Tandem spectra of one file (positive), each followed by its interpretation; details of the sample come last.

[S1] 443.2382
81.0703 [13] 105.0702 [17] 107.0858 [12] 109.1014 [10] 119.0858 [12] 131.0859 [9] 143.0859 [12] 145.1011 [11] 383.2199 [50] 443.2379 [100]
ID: By mass alone: 145.1011 C11H13+, 143.0859 C11H11+, 131.0859 C10H11+, 119.0858 C9H11+, 109.1014 C8H13+, 107.0858 C8H11+, 105.0702 C8H9+, 81.0703 C6H9+. Formula candidates: C19H40O9P+ (88% of fragment height). Eluted at 5.8 min.

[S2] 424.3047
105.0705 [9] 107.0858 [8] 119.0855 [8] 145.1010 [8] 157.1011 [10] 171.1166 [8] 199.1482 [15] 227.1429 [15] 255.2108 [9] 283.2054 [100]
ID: Likely formula C24H38O5 ([M+NH4]+, ion C24H42NO5+). Much of the strong signal is not assigned to this ion. Eluted at 6.0 min.

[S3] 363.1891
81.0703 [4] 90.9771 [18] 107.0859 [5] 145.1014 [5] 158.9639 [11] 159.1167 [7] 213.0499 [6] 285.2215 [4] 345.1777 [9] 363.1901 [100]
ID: By mass alone: 159.1167 C12H15+, 145.1014 C11H13+, 107.0859 C8H11+, 81.0703 C6H9+. Eluted at 6.0 min.

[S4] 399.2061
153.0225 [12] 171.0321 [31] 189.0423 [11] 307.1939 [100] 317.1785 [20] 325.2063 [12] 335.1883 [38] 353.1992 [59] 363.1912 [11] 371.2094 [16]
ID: Losses from the precursor: C2H2O3 to 325.2063. Eluted at 6.1 min.

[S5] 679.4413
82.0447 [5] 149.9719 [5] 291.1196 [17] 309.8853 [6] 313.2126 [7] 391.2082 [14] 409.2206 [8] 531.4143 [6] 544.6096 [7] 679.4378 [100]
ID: Best ion formula, uncertain: C36H64NaO10+. This scan alone may not settle the call. Eluted at 6.2 min.

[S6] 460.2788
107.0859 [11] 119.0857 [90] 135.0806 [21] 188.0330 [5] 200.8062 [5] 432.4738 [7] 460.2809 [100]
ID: Tentatively the lipid LPE O-16:1 (C21H44NO6P, [M+Na]+). Another ion of the same compound would help confirm this. Eluted at 6.2 min.
Assigned peaks: 460.2809: C21H44NNaO6P+ precursor; 135.0806: C9H11O+; 119.0857: C9H11+; 107.0859: C8H11+

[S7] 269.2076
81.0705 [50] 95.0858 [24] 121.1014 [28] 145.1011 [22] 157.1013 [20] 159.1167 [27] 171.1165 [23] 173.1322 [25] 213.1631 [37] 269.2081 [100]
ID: Unassigned. Eluted at 6.2 min.

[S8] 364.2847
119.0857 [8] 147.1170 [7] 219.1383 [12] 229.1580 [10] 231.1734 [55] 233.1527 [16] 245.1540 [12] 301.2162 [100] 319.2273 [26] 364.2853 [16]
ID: Best ion formula, uncertain: C22H38NO3+. Eluted at 6.4 min.
Assigned peaks: 364.2853: C22H38NO3+ precursor; 319.2273: C20H31O3+ loss of C2H7N; 301.2162: C20H29O2+ loss of C2H9NO; 219.1383: C14H19O2+; 147.1170: C11H15+; 119.0857: C9H11+

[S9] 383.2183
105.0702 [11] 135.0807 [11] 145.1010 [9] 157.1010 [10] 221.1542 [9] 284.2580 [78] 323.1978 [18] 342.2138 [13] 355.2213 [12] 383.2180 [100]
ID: Best ion formula, uncertain: C22H32NaO4+. Eluted at 6.5 min.

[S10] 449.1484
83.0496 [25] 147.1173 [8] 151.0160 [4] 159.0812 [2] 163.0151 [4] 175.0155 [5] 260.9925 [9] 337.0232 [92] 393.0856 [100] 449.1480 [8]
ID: [M+H]+ of C19H30O8P2; best candidate, uncertain: CC(C)(C)c1ccc(OP2(=O)OCC3(COP(=O)(O)OC3)CO2)c(C(C)(C)C)c1. Eluted at 6.6 min.
Assigned peaks: 449.1480: C19H31O8P2+ precursor; 393.0856: C15H23O8P2+ loss of C4H8; 337.0232: C11H15O8P2+; 260.9925: C5H11O8P2+; 175.0155: C6H8O4P+; 147.1173: C11H15+; 83.0496: C5H7O+
Structure candidates for C19H30O8P2 [M+H]+, most likely first: CC(C)(C)c1ccc(OP2(=O)OCC3(COP(=O)(O)OC3)CO2)c(C(C)(C)C)c1 (0.51); other (0.49)

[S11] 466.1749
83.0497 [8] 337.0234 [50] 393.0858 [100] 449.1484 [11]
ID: Best ion formula, uncertain: C19H34NO8P2+. Another ion of the same compound would help confirm this. Eluted at 6.6 min.
Assigned peaks: 449.1484: C19H31O8P2+ loss of NH3; 393.0858: C15H23O8P2+ loss of C4H11N; 337.0234: C11H15O8P2+; 83.0497: C5H7O+

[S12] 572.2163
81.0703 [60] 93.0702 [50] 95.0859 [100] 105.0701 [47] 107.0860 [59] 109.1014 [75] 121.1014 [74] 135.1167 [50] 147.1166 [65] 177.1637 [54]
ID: Formula candidates: C22H38NO16+ (89% of fragment height). Assuming C22H38NO16+: peaks explained: 177.1637 C13H21+, 147.1166 C11H15+, 135.1167 C10H15+, 121.1014 C9H13+, 109.1014 C8H13+, 107.0860 C8H11+, 105.0701 C8H9+, 95.0859 C7H11+, 93.0702 C7H9+, 81.0703 C6H9+. Eluted at 6.6 min.

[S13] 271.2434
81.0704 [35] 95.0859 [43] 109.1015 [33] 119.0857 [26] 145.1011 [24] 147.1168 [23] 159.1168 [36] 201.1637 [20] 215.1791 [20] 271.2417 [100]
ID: By mass alone: 159.1168 C12H15+, 147.1168 C11H15+, 145.1011 C11H13+, 119.0857 C9H11+, 109.1015 C8H13+, 95.0859 C7H11+, 81.0704 C6H9+. Eluted at 6.7 min.

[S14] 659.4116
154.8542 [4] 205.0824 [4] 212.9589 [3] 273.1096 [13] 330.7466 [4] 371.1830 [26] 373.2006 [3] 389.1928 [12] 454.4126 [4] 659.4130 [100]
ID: Best ion formula, uncertain: C36H60NaO9+. Eluted at 6.8 min.
Assigned peaks: 659.4130: C36H60NaO9+ precursor; 389.1928: C20H30NaO6+; 373.2006: C22H29O5+; 371.1830: C20H28NaO5+; 273.1096: C14H18NaO4+

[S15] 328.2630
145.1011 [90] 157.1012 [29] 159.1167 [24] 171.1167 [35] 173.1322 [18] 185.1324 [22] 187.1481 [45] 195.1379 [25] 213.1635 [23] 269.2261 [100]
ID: Best ion formula, uncertain: C22H34NO+. Another ion of the same compound would help confirm this. Eluted at 6.8 min.
Assigned peaks: 269.2261: C20H29+ loss of C2H5NO; 213.1635: C16H21+; 187.1481: C14H19+; 185.1324: C14H17+; 173.1322: C13H17+; 171.1167: C13H15+; 159.1167: C12H15+; 157.1012: C12H13+; 145.1011: C11H13+

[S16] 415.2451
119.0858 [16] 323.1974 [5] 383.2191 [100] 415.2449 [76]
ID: Best ion formula, uncertain: C23H36NaO5+. Another ion of the same compound would help confirm this. Eluted at 6.9 min.
Assigned peaks: 415.2449: C23H36NaO5+ precursor; 383.2191: C22H32NaO4+ loss of CH4O; 323.1974: C20H28NaO2+ loss of C3H8O3; 119.0858: C9H11+

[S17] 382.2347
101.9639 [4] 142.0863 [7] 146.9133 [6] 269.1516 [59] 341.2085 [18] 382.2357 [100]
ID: By mass alone: 142.0863 C7H12NO2+. Formula candidates: C17H37NO6P+ (76% of fragment height). Eluted at 7.0 min.

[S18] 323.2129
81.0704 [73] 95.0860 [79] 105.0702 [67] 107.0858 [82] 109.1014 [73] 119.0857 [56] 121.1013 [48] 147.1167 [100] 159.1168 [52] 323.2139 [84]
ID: By mass alone: 159.1168 C12H15+, 147.1167 C11H15+, 121.1013 C9H13+, 119.0857 C9H11+, 109.1014 C8H13+, 107.0858 C8H11+, 105.0702 C8H9+, 95.0860 C7H11+, 81.0704 C6H9+. Formula candidates: C19H32O2P+ (100% of fragment height). Eluted at 7.0 min.

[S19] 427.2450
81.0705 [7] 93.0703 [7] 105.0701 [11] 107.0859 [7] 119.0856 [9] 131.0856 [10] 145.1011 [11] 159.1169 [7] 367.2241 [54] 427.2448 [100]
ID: Best ion formula, uncertain: C24H36NaO5+. Eluted at 7.1 min.
Assigned peaks: 427.2448: C24H36NaO5+ precursor; 367.2241: C22H32NaO3+ loss of C2H4O2; 159.1169: C12H15+; 145.1011: C11H13+; 131.0856: C10H11+; 119.0856: C9H11+; 107.0859: C8H11+; 105.0701: C8H9+; 93.0703: C7H9+; 81.0705: C6H9+

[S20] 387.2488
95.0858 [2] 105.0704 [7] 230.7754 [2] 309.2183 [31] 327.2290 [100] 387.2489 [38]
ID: Losses from the precursor: C2H4O2 to 327.2290. Formula candidates: C19H35N2O6+ (82% of fragment height). The first would be C19H34N2O6 as [M+H]+. Assuming C19H35N2O6+: fragment formulas: 327.2290 C17H31N2O4+, 309.2183 C17H29N2O3+, 105.0704 C8H9+. Eluted at 7.2 min.

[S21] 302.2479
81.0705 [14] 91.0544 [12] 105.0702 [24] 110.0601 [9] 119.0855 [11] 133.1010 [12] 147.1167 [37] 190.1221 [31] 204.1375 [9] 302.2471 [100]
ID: Likely formula C20H31NO ([M+H]+, ion C20H32NO+). Eluted at 7.4 min.
Assigned peaks: 302.2471: C20H32NO+ precursor; 204.1375: C13H18NO+ loss of C7H14; 190.1221: C12H16NO+; 147.1167: C11H15+; 133.1010: C10H13+; 119.0855: C9H11+; 110.0601: C6H8NO+; 105.0702: C8H9+; 91.0544: C7H7+; 81.0705: C6H9+

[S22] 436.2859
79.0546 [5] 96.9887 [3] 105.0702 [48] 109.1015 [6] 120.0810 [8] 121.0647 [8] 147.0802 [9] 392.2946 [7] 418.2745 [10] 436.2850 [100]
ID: By mass alone: 121.0647 C8H9O+, 120.0810 C8H10N+, 109.1015 C8H13+, 105.0702 C8H9+, 79.0546 C6H7+. Eluted at 7.5 min.

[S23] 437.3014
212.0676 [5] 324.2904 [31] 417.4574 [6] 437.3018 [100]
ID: Composition C27H42NaO3+; not identified further. Another ion of the same compound would help confirm this. Eluted at 7.5 min.

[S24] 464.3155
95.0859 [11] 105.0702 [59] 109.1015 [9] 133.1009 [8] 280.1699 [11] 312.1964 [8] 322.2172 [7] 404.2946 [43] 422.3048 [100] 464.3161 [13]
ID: Best ion formula, uncertain: C30H42NO3+. Eluted at 7.6 min.
Assigned peaks: 464.3161: C30H42NO3+ precursor; 422.3048: C28H40NO2+ loss of C2H2O; 404.2946: C28H38NO+ loss of C2H4O2; 322.2172: C22H28NO+; 312.1964: C20H26NO2+; 280.1699: C19H22NO+; 133.1009: C10H13+; 109.1015: C8H13+; 105.0702: C8H9+; 95.0859: C7H11+

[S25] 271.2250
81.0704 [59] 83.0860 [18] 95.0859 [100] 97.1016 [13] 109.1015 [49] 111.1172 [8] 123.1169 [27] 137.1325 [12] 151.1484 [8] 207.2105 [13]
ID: Likely formula C16H30O3 ([M+H]+, ion C16H31O3+). Eluted at 7.7 min.
Assigned peaks: 207.2105: C15H27+ loss of CH2O2 + H2O; 151.1484: C11H19+; 137.1325: C10H17+; 123.1169: C9H15+; 111.1172: C8H15+; 109.1015: C8H13+; 97.1016: C7H13+; 95.0859: C7H11+; 83.0860: C6H11+; 81.0704: C6H9+

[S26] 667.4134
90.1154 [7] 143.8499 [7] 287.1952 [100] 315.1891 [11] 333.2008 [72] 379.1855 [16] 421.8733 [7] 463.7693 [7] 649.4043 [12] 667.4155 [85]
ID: Losses from the precursor: H2O to 649.4043. Formula candidates: C33H60N2NaO10+ (65% of fragment height). Eluted at 7.7 min.

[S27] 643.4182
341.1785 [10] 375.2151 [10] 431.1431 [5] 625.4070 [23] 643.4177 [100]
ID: Best ion formula, uncertain: C36H60NaO8+. Eluted at 7.8 min.
Assigned peaks: 643.4177: C36H60NaO8+ precursor; 625.4070: C36H58NaO7+ loss of H2O; 375.2151: C20H32NaO5+

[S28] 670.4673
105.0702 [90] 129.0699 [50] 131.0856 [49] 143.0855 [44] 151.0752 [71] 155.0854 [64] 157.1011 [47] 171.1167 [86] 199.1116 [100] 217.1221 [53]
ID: Formula candidates: C40H64NO7+ (100% of fragment height). The first would be C40H63NO7 as [M+H]+. Assuming C40H64NO7+: main product ions: 217.1221 C14H17O2+, 199.1116 C14H15O+, 171.1167 C13H15+, 157.1011 C12H13+, 155.0854 C12H11+, 151.0752 C9H11O2+, 143.0855 C11H11+, 131.0856 C10H11+, 129.0699 C10H9+, 105.0702 C8H9+. Eluted at 8.3 min.

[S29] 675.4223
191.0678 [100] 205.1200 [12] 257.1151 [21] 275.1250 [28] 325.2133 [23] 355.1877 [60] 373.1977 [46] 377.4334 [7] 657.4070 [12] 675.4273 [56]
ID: Formula candidates: C40H60NaO7+ (64% of fragment height). Eluted at 8.3 min.

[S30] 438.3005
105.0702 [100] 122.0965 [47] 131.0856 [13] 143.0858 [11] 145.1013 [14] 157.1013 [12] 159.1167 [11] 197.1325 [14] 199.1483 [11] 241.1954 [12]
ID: Best ion formula, uncertain: C28H40NO3+. Eluted at 8.3 min.
Assigned peaks: 241.1954: C18H25+; 199.1483: C15H19+; 197.1325: C15H17+; 159.1167: C12H15+; 157.1013: C12H13+; 145.1013: C11H13+; 143.0858: C11H11+; 131.0856: C10H11+; 122.0965: C8H12N+; 105.0702: C8H9+

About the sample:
Sample origin: Stachytarpheta cayennensis
Acquired on: Q Exactive
This injection: method: C18 reverse phase, positive mode, Q Exactive; extract: methanol-water (4:1); material: plant; latitude and longitude as deposited: 21.64 N, 158.07 W
Study: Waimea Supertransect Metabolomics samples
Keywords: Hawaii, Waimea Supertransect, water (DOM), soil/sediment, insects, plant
